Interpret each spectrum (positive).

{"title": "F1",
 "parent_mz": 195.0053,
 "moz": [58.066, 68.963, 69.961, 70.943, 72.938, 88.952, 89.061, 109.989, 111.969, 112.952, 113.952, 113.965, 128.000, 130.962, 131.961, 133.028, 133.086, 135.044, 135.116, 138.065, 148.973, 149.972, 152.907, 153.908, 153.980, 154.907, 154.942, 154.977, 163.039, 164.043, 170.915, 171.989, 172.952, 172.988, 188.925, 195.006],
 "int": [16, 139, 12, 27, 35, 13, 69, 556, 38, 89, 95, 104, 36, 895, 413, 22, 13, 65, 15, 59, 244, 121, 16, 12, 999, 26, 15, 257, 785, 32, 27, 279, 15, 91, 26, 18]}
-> Reads as inorganic or metal-containing ion. Estimated probability 0.80.

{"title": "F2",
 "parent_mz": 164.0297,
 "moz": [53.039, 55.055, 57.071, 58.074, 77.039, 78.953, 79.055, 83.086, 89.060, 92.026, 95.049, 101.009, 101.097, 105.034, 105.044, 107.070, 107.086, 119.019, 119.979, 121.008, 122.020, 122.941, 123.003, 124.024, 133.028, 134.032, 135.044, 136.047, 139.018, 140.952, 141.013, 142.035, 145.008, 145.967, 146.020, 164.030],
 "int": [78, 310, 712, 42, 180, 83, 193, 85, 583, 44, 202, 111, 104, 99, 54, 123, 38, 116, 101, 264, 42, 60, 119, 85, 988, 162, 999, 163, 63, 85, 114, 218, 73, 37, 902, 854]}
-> Losses from the precursor: H2O to 146.020. Fragments with one fitting formula: 77.039 C6H5+.

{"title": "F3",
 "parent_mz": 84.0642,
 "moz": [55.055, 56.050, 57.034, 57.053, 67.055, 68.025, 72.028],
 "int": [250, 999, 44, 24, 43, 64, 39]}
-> Not annotated.

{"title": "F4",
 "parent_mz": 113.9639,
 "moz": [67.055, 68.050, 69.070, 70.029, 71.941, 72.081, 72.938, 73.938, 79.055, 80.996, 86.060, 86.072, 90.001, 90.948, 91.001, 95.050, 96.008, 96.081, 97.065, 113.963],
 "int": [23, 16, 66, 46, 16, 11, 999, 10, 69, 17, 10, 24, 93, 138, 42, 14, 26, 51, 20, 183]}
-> Probably not a sample metabolite as such: iron adduct ion, FeC2H4NO+. Estimated probability 0.97.

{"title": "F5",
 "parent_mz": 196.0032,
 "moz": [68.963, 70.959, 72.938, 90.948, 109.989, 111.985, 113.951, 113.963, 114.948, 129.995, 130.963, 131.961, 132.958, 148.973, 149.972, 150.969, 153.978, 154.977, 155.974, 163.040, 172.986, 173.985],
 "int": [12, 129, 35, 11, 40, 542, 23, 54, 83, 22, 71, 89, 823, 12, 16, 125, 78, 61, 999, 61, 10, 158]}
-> Reads as inorganic or metal-containing ion. Estimated probability 0.80.

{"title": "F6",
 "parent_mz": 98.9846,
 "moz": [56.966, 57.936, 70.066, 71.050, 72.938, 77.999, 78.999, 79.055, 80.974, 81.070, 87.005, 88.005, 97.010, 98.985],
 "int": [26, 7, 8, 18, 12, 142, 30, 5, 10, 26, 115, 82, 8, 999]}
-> Ion formula probably CH4ClO3+. May be an in-source fragment.

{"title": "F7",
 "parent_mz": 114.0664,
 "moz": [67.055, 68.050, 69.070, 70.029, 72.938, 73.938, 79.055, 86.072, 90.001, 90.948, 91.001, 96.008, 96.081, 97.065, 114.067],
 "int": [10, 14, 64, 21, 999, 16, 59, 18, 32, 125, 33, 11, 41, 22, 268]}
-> Ion formula probably C4H8N3O+.

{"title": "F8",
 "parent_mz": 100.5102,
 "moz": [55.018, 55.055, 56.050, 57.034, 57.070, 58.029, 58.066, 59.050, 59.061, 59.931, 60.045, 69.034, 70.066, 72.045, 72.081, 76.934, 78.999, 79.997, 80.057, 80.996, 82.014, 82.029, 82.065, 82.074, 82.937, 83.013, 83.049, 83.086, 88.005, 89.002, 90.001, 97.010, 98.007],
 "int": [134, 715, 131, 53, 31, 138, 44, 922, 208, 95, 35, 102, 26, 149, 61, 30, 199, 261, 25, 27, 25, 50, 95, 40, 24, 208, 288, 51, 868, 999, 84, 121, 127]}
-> Unassigned.

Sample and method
Study organism: Rattus norvegicus
Mass spectrometer: Thermo Q Exactive HF-X Orbitrap
Sample metadata: method: positive ion mode, reversed phase HSS T3; material: Rat H9C2 cell line; chromatography: Reversed phase; ACQUITY UPLC HSS T3 (100 x 2.1mm,1.8um)
Data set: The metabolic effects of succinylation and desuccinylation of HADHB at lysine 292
